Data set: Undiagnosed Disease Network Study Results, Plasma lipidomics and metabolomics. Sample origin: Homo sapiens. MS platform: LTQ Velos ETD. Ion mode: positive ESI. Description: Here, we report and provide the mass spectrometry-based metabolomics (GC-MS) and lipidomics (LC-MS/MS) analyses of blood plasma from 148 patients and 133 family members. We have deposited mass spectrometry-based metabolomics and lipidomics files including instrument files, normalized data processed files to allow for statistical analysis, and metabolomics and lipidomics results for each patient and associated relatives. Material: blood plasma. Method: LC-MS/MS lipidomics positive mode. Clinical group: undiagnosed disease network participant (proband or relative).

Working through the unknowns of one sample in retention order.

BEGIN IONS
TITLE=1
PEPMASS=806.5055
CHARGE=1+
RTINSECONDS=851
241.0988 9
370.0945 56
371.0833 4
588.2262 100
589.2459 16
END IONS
Tentative composition C48H69N3NaO6+. A better scan would help confirm this. Much of the strong signal is not assigned to this ion.

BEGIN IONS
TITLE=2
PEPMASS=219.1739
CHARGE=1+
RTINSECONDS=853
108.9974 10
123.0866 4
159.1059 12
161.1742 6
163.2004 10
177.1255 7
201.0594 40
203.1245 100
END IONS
Composition C15H23O+; not identified further. A better scan would help confirm this. Much of the strong signal is not assigned to this ion.

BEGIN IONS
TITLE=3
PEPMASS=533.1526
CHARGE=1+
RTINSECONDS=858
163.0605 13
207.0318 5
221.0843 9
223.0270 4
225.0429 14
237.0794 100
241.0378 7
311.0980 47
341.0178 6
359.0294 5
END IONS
Formula candidates: C20H29N4O11S+ (score 0.17, explains 100%).

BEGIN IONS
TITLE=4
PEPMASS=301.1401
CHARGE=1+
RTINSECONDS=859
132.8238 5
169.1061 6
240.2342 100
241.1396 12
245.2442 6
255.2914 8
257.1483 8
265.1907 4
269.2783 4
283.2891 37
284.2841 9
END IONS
Composition C16H22NaO4+; not identified further. This ion alone may not settle the call.

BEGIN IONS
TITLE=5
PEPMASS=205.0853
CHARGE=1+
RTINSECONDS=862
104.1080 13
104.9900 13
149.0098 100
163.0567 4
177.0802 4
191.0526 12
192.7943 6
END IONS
Composition C12H13O3+; not identified further. A better scan would help confirm this. Much of the strong signal is not assigned to this ion.

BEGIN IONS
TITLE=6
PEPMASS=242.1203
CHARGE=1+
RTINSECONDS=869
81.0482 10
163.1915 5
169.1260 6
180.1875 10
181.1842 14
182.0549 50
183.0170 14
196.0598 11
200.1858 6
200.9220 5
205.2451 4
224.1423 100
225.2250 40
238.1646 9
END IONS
Tentative composition C12H20NO2S+. A better scan would help confirm this. Much of the strong signal is not assigned to this ion.

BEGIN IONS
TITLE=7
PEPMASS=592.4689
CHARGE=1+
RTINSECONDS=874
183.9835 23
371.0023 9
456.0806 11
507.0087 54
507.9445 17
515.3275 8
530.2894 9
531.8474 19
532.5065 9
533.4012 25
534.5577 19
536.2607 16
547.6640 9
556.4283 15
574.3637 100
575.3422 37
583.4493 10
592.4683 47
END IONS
Composition C32H67NO6P+; not identified further. A better scan would help confirm this. Much of the strong signal is not assigned to this ion.

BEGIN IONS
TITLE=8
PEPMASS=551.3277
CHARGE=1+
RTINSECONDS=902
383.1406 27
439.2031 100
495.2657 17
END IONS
Tentatively bis(2,4-ditert-butylphenyl) phenyl phosphate, CC(C)(C)c1ccc(OP(=O)(Oc2ccccc2)Oc2ccc(C(C)(C)C)cc2C(C)(C)C)c(C(C)(C)C)c1 (C34H47O4P, [M+H]+). Class: Organic phosphoric acids and derivatives.
Chance of each structure for C34H47O4P [M+H]+: bis(2,4-ditert-butylphenyl) phenyl phosphate, CC(C)(C)c1ccc(OP(=O)(Oc2ccccc2)Oc2ccc(C(C)(C)C)cc2C(C)(C)C)c(C(C)(C)C)c1 55%; not listed 45%
Peak assignments: m/z 383.1406 C22H24O4P+; m/z 439.2031 C26H32O4P+; m/z 495.2657 C30H40O4P+ (loss of C4H8)

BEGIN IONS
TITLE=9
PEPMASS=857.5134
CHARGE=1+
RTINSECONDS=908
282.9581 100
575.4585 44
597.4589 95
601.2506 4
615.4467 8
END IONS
Composition C43H79NaO13P+; not identified further. Class: Glycerophospholipids. A better scan would help confirm this.
Peak assignments: m/z 575.4585 C36H64O3P+; m/z 597.4589 C31H65O10+; m/z 615.4467 C34H63O9+

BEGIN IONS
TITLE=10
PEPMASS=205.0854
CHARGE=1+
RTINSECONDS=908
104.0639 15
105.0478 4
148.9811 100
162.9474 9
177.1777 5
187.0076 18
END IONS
Composition C12H13O3+; not identified further. A better scan would help confirm this. Much of the strong signal is not assigned to this ion.

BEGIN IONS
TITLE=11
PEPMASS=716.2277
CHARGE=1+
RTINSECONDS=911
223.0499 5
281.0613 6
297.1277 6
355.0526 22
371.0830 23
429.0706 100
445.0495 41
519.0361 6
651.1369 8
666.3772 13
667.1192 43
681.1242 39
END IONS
Reads as siloxane background ion. A better scan would help confirm this.

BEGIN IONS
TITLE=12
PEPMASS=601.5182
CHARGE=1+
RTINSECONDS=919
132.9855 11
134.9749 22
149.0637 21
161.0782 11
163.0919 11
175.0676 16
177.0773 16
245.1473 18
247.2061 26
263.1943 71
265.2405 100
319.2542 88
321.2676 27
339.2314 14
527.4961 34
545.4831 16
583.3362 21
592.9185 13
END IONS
Tentative composition C39H69O4+. A better scan would help confirm this. Much of the strong signal is not assigned to this ion.

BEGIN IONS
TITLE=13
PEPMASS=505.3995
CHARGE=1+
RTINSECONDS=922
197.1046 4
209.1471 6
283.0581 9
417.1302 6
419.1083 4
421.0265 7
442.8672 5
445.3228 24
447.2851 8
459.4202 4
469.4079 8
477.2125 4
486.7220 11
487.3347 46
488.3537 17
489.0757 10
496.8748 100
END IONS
Tentative composition C30H53N2O4+. A better scan would help confirm this. Much of the strong signal is not assigned to this ion.

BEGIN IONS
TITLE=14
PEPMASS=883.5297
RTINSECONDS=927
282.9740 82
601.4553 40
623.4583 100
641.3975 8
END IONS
Tentative composition C47H80O13P+. A better scan would help confirm this.

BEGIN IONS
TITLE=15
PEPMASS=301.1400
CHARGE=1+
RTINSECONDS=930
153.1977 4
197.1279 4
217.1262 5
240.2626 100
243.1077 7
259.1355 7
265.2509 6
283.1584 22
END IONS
Composition C16H22NaO4+; not identified further. This ion alone may not settle the call.

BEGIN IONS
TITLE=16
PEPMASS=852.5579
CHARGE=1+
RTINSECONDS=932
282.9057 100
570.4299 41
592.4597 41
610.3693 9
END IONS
Tentative composition C43H83NO13P+. This ion alone may not settle the call. Much of the strong signal is not assigned to this ion.

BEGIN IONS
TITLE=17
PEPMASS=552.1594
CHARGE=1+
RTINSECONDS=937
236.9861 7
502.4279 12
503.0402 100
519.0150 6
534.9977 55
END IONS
Reads as siloxane background ion. A better scan would help confirm this.

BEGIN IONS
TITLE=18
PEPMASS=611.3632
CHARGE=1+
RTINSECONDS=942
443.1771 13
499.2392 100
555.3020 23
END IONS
Tentative composition C40H52O3P+. Class: Benzene and substituted derivatives.
Chance of each structure for C40H51O3P [M+H]+: CC(C)(C)c1ccc(OP(Oc2ccc(-c3ccccc3)cc2)Oc2ccc(C(C)(C)C)cc2C(C)(C)C)c(C(C)(C)C)c1 (in silico) 10%; not listed 90%
Peak assignments: m/z 443.1771 C28H28O3P+; m/z 499.2392 C32H36O3P+; m/z 555.3020 C36H44O3P+ (loss of C4H8)

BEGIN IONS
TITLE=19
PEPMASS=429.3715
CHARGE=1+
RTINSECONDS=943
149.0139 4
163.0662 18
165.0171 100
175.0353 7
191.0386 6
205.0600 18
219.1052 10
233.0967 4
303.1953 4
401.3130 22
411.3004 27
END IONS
Composition C29H49O2+; not identified further. A better scan would help confirm this. Much of the strong signal is not assigned to this ion.

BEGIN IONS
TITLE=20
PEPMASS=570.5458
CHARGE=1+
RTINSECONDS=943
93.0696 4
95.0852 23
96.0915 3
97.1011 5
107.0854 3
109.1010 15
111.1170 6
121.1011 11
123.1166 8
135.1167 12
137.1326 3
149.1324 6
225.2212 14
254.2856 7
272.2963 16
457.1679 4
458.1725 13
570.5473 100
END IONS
Small ions: 149.1324 C11H17+, 137.1326 C10H17+, 135.1167 C10H15+, 123.1166 C9H15+, 121.1011 C9H13+, 111.1170 C8H15+, 109.1010 C8H13+, 107.0854 C8H11+, 97.1011 C7H13+, 95.0852 C7H11+, 93.0696 C7H9+.

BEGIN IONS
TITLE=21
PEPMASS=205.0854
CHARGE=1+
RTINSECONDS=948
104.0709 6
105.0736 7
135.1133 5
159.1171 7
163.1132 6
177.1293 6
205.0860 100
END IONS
Tentative composition C12H13O3+. A better scan would help confirm this.

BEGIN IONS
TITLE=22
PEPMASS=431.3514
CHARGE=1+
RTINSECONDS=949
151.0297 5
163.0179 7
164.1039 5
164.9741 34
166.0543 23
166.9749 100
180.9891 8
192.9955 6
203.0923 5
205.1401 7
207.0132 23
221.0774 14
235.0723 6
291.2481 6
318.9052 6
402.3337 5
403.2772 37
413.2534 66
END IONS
Composition C28H47O3+; not identified further. A better scan would help confirm this. Much of the strong signal is not assigned to this ion.

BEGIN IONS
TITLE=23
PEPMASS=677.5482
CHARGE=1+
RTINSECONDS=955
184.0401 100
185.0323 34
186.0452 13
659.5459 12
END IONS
Tentative composition C37H76N2O6P+. What was isolated is the M+2 isotope of that ion.

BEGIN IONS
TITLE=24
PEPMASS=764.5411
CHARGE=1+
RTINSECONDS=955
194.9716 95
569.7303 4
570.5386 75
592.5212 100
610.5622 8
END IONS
Tentative composition C40H79NO10P+. A better scan would help confirm this.

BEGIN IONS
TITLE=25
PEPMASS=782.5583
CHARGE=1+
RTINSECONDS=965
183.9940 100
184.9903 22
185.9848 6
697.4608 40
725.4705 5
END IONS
A weak lead: PC 36:5, C44H79NO8P, [M]+. What was isolated is the M+2 isotope of that ion.
